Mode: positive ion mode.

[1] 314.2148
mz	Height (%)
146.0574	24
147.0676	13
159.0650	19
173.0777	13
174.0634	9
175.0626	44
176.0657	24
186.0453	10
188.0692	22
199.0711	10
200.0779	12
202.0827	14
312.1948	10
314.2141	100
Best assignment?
Ion formula C20H28NO2+; adduct and structure open. A better scan would help confirm this. Retention time: 6.8 min.

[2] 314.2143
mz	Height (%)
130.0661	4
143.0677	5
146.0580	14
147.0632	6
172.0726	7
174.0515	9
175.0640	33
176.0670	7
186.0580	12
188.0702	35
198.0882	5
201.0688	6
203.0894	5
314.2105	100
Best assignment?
Likely formula C20H27NO2 ([M+H]+, ion C20H28NO2+). Retention time: 6.8 min.

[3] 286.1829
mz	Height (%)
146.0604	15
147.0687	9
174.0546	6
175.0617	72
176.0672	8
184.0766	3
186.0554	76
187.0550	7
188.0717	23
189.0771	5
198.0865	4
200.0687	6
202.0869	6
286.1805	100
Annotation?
Likely calcium adduct ion: CaC15H29NNa+. Estimated probability 0.79. Retention time: 6.9 min.

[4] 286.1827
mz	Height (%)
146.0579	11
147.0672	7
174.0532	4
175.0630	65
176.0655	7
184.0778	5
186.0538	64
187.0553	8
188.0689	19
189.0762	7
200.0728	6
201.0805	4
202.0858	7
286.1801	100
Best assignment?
Likely calcium adduct ion: CaC15H29NNa+. Estimated probability 0.79. Retention time: 6.9 min.

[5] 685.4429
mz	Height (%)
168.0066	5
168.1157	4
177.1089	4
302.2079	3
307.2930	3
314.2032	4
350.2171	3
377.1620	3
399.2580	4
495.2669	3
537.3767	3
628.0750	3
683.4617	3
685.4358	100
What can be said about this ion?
Best ion formula, uncertain: C42H63NaO4P+. This ion alone may not settle the call. Retention time: 6.9 min.

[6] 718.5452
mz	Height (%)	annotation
95.0881	7
97.0999	14	C7H13+
109.0998	12	C8H13+
239.2431	12
240.2679	7	C16H34N+
265.2516	27	C18H33O+
280.2710	9
282.2808	11	C18H36NO+
339.2859	10	C21H39O3+
558.1719	8
575.4978	13
577.5186	100	C37H69O4+
578.5244	48
579.5256	8
Best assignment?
Probably PE 34:1, C39H76NO8P, as [M+H]+. Estimated probability 0.73. Retention time: 6.9 min.

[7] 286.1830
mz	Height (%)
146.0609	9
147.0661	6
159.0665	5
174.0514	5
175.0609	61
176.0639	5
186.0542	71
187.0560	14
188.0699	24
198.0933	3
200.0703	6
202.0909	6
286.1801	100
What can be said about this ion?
Likely calcium adduct ion: CaC15H29NNa+. Estimated probability 0.79. Retention time: 6.9 min.

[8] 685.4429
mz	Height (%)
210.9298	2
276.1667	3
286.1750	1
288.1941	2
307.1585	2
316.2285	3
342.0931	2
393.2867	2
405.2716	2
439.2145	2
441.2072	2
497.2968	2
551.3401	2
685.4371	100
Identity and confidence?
Best ion formula, uncertain: C42H63NaO4P+. This ion alone may not settle the call. Estimated probability 0.82. Retention time: 6.9 min.

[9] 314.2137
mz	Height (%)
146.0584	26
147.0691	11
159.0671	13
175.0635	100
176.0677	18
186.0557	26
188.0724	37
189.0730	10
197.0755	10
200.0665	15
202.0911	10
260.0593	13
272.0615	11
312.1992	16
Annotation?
Reads as metal adduct ion. Estimated probability 0.77. Retention time: 6.9 min.

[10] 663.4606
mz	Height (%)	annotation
288.1904	11
307.1216	12
327.0769	17
333.9810	25
350.3358	12
383.1479	36
439.2038	71	C26H32O4P+
440.2144	12
495.2650	86	C30H40O4P+
496.2619	45
551.3309	100	C34H48O4P+
552.3219	33
607.3860	37	C38H56O4P+ (loss of C4H8)
608.3906	15
Annotation?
Likely Tris(2,4-di-tert-butylphenyl)phosphate, CC(C)(C)c1ccc(OP(=O)(Oc2ccc(C(C)(C)C)cc2C(C)(C)C)Oc2ccc(C(C)(C)C)cc2C(C)(C)C)c(C(C)(C)C)c1 (C42H63O4P, [M+H]+). Estimated probability 0.78. Retention time: 6.9 min.
Possible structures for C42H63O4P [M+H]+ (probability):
- Tris(2,4-di-tert-butylphenyl)phosphate, CC(C)(C)c1ccc(OP(=O)(Oc2ccc(C(C)(C)C)cc2C(C)(C)C)Oc2ccc(C(C)(C)C)cc2C(C)(C)C)c(C(C)(C)C)c1 (0.78)
- not listed (0.22)

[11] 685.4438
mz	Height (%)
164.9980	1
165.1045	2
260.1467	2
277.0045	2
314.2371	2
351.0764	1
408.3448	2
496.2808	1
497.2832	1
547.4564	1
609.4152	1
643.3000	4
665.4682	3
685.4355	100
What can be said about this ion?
Ion formula C42H63NaO4P+; adduct and structure open. This ion alone may not settle the call. Retention time: 7.0 min.

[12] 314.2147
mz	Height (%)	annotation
131.0858	10	C10H11+
144.0835	12
146.0605	26	C9H8NO+
148.0691	12
160.0715	21
174.0566	42	C10H8NO2+
175.0619	100
182.0544	10
186.0555	48	C11H8NO2+
187.0506	28
188.0708	30	C11H10NO2+
189.0697	15
228.1029	18	C14H14NO2+ (loss of C6H14)
312.1971	18
Identity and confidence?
Best ion formula, uncertain: C20H28NO2+. Estimated probability 0.52. Retention time: 7.0 min.
Possible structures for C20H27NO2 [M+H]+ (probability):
- 1-hydroxy-2-[(Z)-undec-4-enyl]quinolin-4-one, CCCCCCC=CCCCc1cc(=O)c2ccccc2n1O (0.14)
- 1-methoxy-3-methyl-2-[(E)-non-2-enyl]quinolin-4-one, CCCCCCC=CCc1c(C)c(=O)c2ccccc2n1OC (0.05)
- not listed (0.81)

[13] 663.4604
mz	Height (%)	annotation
133.1077	10
187.1377	7
327.0787	18
383.1429	46	C22H24O4P+
384.1412	28
439.1985	72	C26H32O4P+
440.2033	38
495.2654	99	C30H40O4P+
496.2715	19
497.2964	7
551.3291	100	C34H48O4P+
552.3320	51
607.3889	28	C38H56O4P+ (loss of C4H8)
608.3873	13
Which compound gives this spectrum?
Likely Tris(2,4-di-tert-butylphenyl)phosphate, CC(C)(C)c1ccc(OP(=O)(Oc2ccc(C(C)(C)C)cc2C(C)(C)C)Oc2ccc(C(C)(C)C)cc2C(C)(C)C)c(C(C)(C)C)c1 (C42H63O4P, [M+H]+). Class: Organic phosphoric acids and derivatives. Estimated probability 0.81. Retention time: 7.0 min.
Possible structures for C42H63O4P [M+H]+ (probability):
- Tris(2,4-di-tert-butylphenyl)phosphate, CC(C)(C)c1ccc(OP(=O)(Oc2ccc(C(C)(C)C)cc2C(C)(C)C)Oc2ccc(C(C)(C)C)cc2C(C)(C)C)c(C(C)(C)C)c1 (0.81)
- not listed (0.19)

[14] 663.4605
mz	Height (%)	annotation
286.1826	8
307.1242	12
327.0805	17
383.1430	43	C22H24O4P+
384.1411	13
439.2027	68	C26H32O4P+
440.2108	22
495.2666	100	C30H40O4P+
496.2734	70
551.3276	69	C34H48O4P+
552.3356	35
553.3376	10
607.4000	41
608.3914	12
Which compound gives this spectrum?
Likely Tris(2,4-di-tert-butylphenyl)phosphate, CC(C)(C)c1ccc(OP(=O)(Oc2ccc(C(C)(C)C)cc2C(C)(C)C)Oc2ccc(C(C)(C)C)cc2C(C)(C)C)c(C(C)(C)C)c1 (C42H63O4P, [M+H]+). Class: Organic phosphoric acids and derivatives. Estimated probability 0.80. Retention time: 7.0 min.
Possible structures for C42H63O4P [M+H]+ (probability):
- Tris(2,4-di-tert-butylphenyl)phosphate, CC(C)(C)c1ccc(OP(=O)(Oc2ccc(C(C)(C)C)cc2C(C)(C)C)Oc2ccc(C(C)(C)C)cc2C(C)(C)C)c(C(C)(C)C)c1 (0.80)
- not listed (0.20)

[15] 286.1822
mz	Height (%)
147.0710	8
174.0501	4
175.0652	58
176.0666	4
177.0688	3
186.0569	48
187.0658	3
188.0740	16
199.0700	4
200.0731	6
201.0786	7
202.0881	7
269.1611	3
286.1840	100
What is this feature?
Likely calcium adduct ion: CaC15H29NNa+. Estimated probability 0.79. Retention time: 7.0 min.

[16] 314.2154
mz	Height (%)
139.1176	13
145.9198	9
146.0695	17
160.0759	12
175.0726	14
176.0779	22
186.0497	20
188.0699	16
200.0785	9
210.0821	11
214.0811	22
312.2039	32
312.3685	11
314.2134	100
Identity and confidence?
Best ion formula, uncertain: C20H28NO2+. A better scan would help confirm this. Much of the strong signal is not assigned to this ion. Retention time: 7.0 min.

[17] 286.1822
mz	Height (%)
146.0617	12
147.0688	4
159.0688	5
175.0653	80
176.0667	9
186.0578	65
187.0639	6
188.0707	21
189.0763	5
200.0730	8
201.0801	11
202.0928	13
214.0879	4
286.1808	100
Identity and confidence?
Likely calcium adduct ion: CaC15H29NNa+. Estimated probability 0.79. Retention time: 7.1 min.

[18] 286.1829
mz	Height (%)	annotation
146.0618	6	C9H8NO+
147.0664	10
148.0735	3
174.0558	4	C10H8NO2+
175.0620	36
176.0717	6	C10H10NO2+
184.0758	6	C12H10NO+
186.0521	44
187.0692	5
188.0703	6	C11H10NO2+ (loss of C7H14)
190.0785	4
200.0710	4	C12H10NO2+ (loss of C6H14)
202.0824	13
286.1792	100	precursor
Annotation?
Likely formula C18H23NO2 ([M+H]+, ion C18H24NO2+). Estimated probability 0.92. Retention time: 7.1 min.
Possible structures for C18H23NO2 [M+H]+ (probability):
- 1-hydroxy-2-(non-1-en-1-yl)quinolin-4-one, CCCCCCCC=Cc1cc(=O)c2ccccc2n1O (0.30)
- CCCCCCCC=Cc1[nH]c2ccccc2c(=O)c1O (in silico) (0.12)
- not listed (0.58)

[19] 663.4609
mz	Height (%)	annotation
251.0511	5
327.0777	4
363.1620	4
383.1422	33	C22H24O4P+
384.1431	4
439.2001	57	C26H32O4P+
440.2007	17
495.2650	100	C30H40O4P+
496.2704	38
551.3282	71	C34H48O4P+
552.3325	24
607.3920	31	C38H56O4P+ (loss of C4H8)
608.3929	12
609.3810	7
Which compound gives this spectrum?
Likely Tris(2,4-di-tert-butylphenyl)phosphate, CC(C)(C)c1ccc(OP(=O)(Oc2ccc(C(C)(C)C)cc2C(C)(C)C)Oc2ccc(C(C)(C)C)cc2C(C)(C)C)c(C(C)(C)C)c1 (C42H63O4P, [M+H]+). Class: Organic phosphoric acids and derivatives. Estimated probability 0.83. Retention time: 7.1 min.
Possible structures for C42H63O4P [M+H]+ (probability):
- Tris(2,4-di-tert-butylphenyl)phosphate, CC(C)(C)c1ccc(OP(=O)(Oc2ccc(C(C)(C)C)cc2C(C)(C)C)Oc2ccc(C(C)(C)C)cc2C(C)(C)C)c(C(C)(C)C)c1 (0.83)
- not listed (0.17)

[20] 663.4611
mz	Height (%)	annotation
307.1046	5
327.0762	11	C18H16O4P+
383.1383	48	C22H24O4P+
384.1415	8
439.2043	60	C26H32O4P+
440.2062	19
495.2633	100	C30H40O4P+
496.2657	25
497.2661	6
551.3290	68	C34H48O4P+
552.3309	23
553.3283	9
607.3917	48	C38H56O4P+ (loss of C4H8)
608.3998	16
What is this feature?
Likely Tris(2,4-di-tert-butylphenyl)phosphate, CC(C)(C)c1ccc(OP(=O)(Oc2ccc(C(C)(C)C)cc2C(C)(C)C)Oc2ccc(C(C)(C)C)cc2C(C)(C)C)c(C(C)(C)C)c1 (C42H63O4P, [M+H]+). Estimated probability 0.83. Retention time: 7.1 min.
Possible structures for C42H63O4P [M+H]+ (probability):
- Tris(2,4-di-tert-butylphenyl)phosphate, CC(C)(C)c1ccc(OP(=O)(Oc2ccc(C(C)(C)C)cc2C(C)(C)C)Oc2ccc(C(C)(C)C)cc2C(C)(C)C)c(C(C)(C)C)c1 (0.83)
- not listed (0.17)

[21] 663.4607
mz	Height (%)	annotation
327.0776	20
328.0822	6
383.1438	47	C22H24O4P+
384.1528	8
439.2055	51	C26H32O4P+
440.2133	10
441.2059	7
495.2631	100	C30H40O4P+
496.2661	34
497.2809	4	C30H42O4P+
551.3278	73	C34H48O4P+
552.3356	35
607.3924	35	C38H56O4P+ (loss of C4H8)
608.4006	15
Identity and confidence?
Best ion formula, uncertain: C42H64O4P+. A better scan would help confirm this. Estimated probability 0.51. Retention time: 7.2 min.
Possible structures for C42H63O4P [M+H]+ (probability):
- Tris(2,4-di-tert-butylphenyl)phosphate, CC(C)(C)c1ccc(OP(=O)(Oc2ccc(C(C)(C)C)cc2C(C)(C)C)Oc2ccc(C(C)(C)C)cc2C(C)(C)C)c(C(C)(C)C)c1 (0.19)
- tris(2,5-ditert-butylphenyl) phosphate, CC(C)(C)c1ccc(C(C)(C)C)c(OP(=O)(Oc2cc(C(C)(C)C)ccc2C(C)(C)C)Oc2cc(C(C)(C)C)ccc2C(C)(C)C)c1 (0.03)
- not listed (0.78)

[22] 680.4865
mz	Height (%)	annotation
286.1776	10
383.1434	12	C22H24O4P+
384.1447	9
439.1986	45	C26H32O4P+
440.2013	18
495.2673	100	C30H40O4P+
496.2658	45	C29H39NO4P+
551.3302	100	C34H48O4P+
552.3334	50
607.3859	85	C38H56O4P+ (loss of C4H11N)
608.3994	30
647.2466	13
663.4591	27	C42H64O4P+ (loss of NH3)
664.4579	24
What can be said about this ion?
Best ion formula, uncertain: C42H67NO4P+. Class: Organic phosphoric acids and derivatives. Estimated probability 0.86. Retention time: 7.2 min.

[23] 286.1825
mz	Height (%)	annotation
132.0795	9	C9H10N+
146.0557	41
147.0697	9
174.0607	14
175.0618	77
176.0616	10
177.0655	10
186.0530	100	C11H8NO2+
187.0561	13
188.0677	17
189.0660	18
200.0700	13	C12H10NO2+ (loss of C6H14)
241.1468	9
259.1798	11
Which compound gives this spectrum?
Best ion formula, uncertain: C18H24NO2+. A better scan would help confirm this. Estimated probability 0.64. Retention time: 7.2 min.

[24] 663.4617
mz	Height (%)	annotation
327.0744	18	C18H16O4P+
383.1344	29
384.1413	14
439.2032	48	C26H32O4P+
440.2019	10
495.2634	100	C30H40O4P+
496.2664	21
551.3228	97	C34H48O4P+
552.3301	37
553.3347	8
607.3790	24
608.3910	13
What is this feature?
Likely Tris(2,4-di-tert-butylphenyl)phosphate, CC(C)(C)c1ccc(OP(=O)(Oc2ccc(C(C)(C)C)cc2C(C)(C)C)Oc2ccc(C(C)(C)C)cc2C(C)(C)C)c(C(C)(C)C)c1 (C42H63O4P, [M+H]+). Estimated probability 0.84. Retention time: 7.3 min.
Possible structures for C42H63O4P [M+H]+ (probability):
- Tris(2,4-di-tert-butylphenyl)phosphate, CC(C)(C)c1ccc(OP(=O)(Oc2ccc(C(C)(C)C)cc2C(C)(C)C)Oc2ccc(C(C)(C)C)cc2C(C)(C)C)c(C(C)(C)C)c1 (0.84)
- not listed (0.16)

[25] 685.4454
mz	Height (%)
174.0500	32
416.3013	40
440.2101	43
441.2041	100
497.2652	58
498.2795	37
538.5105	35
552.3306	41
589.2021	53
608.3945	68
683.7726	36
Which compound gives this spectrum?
Best ion formula, uncertain: C42H63NaO4P+. This ion alone may not settle the call. Retention time: 7.3 min.

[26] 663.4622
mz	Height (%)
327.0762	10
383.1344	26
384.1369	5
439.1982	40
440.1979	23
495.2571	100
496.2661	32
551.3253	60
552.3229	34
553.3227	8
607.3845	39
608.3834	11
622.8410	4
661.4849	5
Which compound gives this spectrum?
Best ion formula, uncertain: C42H64O4P+. A better scan would help confirm this. Much of the strong signal is not assigned to this ion. Retention time: 7.3 min.

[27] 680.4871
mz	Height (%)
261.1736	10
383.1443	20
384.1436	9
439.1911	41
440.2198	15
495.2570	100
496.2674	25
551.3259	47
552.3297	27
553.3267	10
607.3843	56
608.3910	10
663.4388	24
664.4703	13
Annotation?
Best ion formula, uncertain: C42H67NO4P+. A better scan would help confirm this. Retention time: 7.4 min.

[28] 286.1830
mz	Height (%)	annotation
146.0590	33	C9H8NO+
158.0558	17
173.0855	15
175.0611	69
186.0529	100	C11H8NO2+
187.0468	16
188.0684	43	C11H10NO2+ (loss of C7H14)
198.0880	13
200.0645	24
202.0821	20
215.1162	14
221.1505	20
244.1563	14
284.2973	17
Annotation?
Likely formula C18H23NO2 ([M+H]+, ion C18H24NO2+). Class: Quinolines and derivatives. Estimated probability 0.89. Retention time: 7.4 min.
Possible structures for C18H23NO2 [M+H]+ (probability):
- 1-hydroxy-2-(non-1-en-1-yl)quinolin-4-one, CCCCCCCC=Cc1cc(=O)c2ccccc2n1O (0.30)
- CCCCCCCC=Cc1[nH]c2ccccc2c(=O)c1O (in silico) (0.12)
- not listed (0.58)

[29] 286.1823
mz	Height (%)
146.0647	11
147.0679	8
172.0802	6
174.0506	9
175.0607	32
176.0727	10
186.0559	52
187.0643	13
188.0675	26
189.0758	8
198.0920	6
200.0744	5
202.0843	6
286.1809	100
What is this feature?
Likely calcium adduct ion: CaC15H29NNa+. Estimated probability 0.79. Retention time: 7.4 min.

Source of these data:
Organism: Pseudomonas aeruginosa
Acquired on: microTOF LC
Run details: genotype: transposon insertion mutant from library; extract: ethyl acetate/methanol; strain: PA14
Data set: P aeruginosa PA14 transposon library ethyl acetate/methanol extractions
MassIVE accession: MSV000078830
